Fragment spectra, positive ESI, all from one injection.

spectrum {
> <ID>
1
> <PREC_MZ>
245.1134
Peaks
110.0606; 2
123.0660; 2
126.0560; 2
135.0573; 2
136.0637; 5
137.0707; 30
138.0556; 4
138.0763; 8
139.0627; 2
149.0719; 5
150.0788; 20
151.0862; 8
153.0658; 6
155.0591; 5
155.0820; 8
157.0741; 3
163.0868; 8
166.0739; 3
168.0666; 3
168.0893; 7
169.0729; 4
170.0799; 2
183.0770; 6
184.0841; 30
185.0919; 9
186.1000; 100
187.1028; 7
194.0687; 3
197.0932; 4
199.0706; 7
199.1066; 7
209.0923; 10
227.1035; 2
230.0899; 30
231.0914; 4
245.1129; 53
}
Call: Main product ions: 209.0923 C10H13N2O3+, 163.0868 C9H11N2O+, 155.0820 C7H11N2O2+, 137.0707 C7H9N2O+. Likely Palythine, COC1=C(NCC(=O)O)CC(O)(CO)CC1=N (C10H16N2O5, [M+H]+). Likely class: Carboxylic acids and derivatives. Retention time: 16 s.
Possible structures for C10H16N2O5 [M+H]+ (probability): 0.81 Palythine, COC1=C(NCC(=O)O)CC(O)(CO)CC1=N; 0.19 not listed

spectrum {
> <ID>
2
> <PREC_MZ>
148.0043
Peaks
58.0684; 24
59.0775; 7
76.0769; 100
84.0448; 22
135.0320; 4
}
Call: Best ion formula, uncertain: C2H7NNaO3S+. Much of the strong signal is not assigned to this ion. Retention time: 16 s.

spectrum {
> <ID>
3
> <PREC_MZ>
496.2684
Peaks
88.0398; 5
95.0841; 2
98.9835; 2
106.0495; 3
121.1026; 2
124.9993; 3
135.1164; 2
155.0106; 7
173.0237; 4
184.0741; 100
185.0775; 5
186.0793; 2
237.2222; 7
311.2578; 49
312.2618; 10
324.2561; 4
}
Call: Fragment formulas: 237.2222 C16H29O+, 155.0106 C3H8O5P+, 88.0398 C3H6NO2+. A weak lead: LPS 16:1, C22H42NO9P, [M+H]+. Retention time: 388 s.

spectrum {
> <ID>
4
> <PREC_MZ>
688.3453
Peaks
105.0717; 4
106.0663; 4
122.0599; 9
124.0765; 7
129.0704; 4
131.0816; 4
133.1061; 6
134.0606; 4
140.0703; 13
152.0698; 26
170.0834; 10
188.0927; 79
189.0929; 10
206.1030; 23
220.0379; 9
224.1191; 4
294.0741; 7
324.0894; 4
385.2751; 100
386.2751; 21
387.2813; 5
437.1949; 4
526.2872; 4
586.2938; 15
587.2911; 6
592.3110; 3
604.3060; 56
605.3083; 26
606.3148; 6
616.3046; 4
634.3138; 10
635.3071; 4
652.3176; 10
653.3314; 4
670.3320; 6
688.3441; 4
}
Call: Assigned ions: 385.2751 C25H37O3+, 188.0927 C8H14NO4+. [M+H]+ of C33H54NO12P; a weak lead is CCC=CCC=CCC=CCC=CCC=CCC=CCCC(=O)OC(CO)COP(=O)(O)OCCNCC1(O)OCC(O)C(O)C1O or something close to it. Retention time: 400 s.
Possible structures for C33H54NO12P [M+H]+ (probability): 0.37 CCC=CCC=CCC=CCC=CCC=CCC=CCCC(=O)OC(CO)COP(=O)(O)OCCNCC1(O)OCC(O)C(O)C1O; 0.33 CCC=CCC=CCC=CCC=CCC=CCC=CCCC(=O)OCC(O)COP(=O)(O)OCCNCC1(O)OCC(O)C(O)C1O; 0.30 not listed

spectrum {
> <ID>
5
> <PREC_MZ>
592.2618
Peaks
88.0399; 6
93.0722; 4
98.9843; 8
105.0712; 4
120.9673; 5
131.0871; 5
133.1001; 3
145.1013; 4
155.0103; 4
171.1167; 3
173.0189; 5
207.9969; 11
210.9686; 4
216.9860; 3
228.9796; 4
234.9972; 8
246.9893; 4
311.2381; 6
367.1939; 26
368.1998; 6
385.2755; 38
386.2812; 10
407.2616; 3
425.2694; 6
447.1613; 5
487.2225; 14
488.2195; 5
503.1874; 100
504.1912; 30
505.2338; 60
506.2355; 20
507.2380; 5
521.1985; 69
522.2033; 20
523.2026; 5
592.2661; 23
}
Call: Best ion formula, uncertain: C28H44NNaO9P+. Retention time: 402 s.

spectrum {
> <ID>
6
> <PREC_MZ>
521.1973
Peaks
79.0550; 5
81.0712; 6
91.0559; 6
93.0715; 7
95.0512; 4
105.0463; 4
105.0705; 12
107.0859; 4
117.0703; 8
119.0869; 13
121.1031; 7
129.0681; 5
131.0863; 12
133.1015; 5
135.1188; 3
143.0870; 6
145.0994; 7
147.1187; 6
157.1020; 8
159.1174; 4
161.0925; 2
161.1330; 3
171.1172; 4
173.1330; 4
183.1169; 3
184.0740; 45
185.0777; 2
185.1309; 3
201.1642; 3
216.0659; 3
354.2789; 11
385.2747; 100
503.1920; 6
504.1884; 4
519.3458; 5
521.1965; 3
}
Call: Low-mass fragments fit 131.0863 C10H11+, 117.0703 C9H9+, 105.0705 C8H9+. Retention time: 404 s.

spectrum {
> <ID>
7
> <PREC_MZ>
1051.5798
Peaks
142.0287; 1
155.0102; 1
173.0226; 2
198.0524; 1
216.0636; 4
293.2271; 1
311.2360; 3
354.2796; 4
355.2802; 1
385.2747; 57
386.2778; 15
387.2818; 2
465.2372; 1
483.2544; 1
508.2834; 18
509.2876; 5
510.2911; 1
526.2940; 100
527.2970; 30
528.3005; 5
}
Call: Best ion formula, uncertain: C54H89N2O14P2+. Much of the strong signal is not assigned to this ion. Retention time: 408 s.

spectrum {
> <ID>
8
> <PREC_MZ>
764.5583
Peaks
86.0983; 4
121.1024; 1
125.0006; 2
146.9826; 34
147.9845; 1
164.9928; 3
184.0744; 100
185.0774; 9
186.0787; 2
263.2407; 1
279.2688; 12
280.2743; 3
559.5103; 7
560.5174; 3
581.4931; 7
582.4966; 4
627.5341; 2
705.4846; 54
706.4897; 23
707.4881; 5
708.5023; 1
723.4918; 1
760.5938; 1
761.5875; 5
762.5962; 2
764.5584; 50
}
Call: Peaks explained: 705.4846 C39H71NaO7P+, 146.9826 C2H5NaO4P+. Best ion formula, uncertain: C42H80NNaO7P+. Retention time: 536 s.

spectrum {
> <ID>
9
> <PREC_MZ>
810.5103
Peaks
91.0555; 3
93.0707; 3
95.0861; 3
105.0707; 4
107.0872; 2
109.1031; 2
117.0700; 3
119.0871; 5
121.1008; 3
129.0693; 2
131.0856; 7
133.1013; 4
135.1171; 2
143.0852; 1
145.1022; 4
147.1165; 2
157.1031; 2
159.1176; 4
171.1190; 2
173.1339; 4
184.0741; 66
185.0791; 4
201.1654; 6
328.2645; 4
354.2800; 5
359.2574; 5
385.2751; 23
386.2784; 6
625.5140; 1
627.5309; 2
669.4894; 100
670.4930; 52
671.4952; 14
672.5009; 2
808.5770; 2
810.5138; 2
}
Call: Fragment formulas: 385.2751 C25H37O3+, 354.2800 C24H36NO+, 201.1654 C15H21+, 131.0856 C10H11+. The ion is C47H73NO8P+. Likely class: Glycerophospholipids. Retention time: 586 s.

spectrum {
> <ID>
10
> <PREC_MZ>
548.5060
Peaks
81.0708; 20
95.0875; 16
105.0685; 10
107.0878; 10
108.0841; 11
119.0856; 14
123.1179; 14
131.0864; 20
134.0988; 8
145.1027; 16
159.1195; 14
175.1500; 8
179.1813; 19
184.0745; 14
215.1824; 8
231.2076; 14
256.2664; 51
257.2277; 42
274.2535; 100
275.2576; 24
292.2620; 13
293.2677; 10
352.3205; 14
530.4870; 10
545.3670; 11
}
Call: Best ion formula, uncertain: C35H66NO3+. A better scan would help confirm this. Retention time: 655 s.

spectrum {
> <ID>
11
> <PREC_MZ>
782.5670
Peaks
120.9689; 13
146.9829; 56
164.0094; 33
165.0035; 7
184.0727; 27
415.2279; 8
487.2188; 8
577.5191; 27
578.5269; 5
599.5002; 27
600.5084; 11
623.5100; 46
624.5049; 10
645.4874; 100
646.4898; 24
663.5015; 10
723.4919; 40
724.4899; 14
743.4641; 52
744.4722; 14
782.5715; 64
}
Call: C42H82NNaO8P+; most likely C42H82NO8P as [M+Na]+. No structure assigned. Likely class: Glycerophospholipids. A better scan would help confirm this. Retention time: 681 s.

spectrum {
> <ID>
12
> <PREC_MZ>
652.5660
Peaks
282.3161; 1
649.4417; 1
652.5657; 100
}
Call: A weak lead: Cer 41:4;O2, C41H75NO3, [M+Na]+. This ion alone may not settle the call. Retention time: 730 s.

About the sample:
Source given for the study: food metagenome
Instrument: maXis
Study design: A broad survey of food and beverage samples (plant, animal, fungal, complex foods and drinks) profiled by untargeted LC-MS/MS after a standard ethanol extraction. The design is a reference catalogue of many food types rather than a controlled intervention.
Run details: material: Herring_raw; method: C18 reverse phase UHPLC, ESI positive, Bruker maXis impact HD; setting: solid material, frozen; extract: ethanol-water (19:1)
Study: GFOP - Food - Beverage - Data set 1
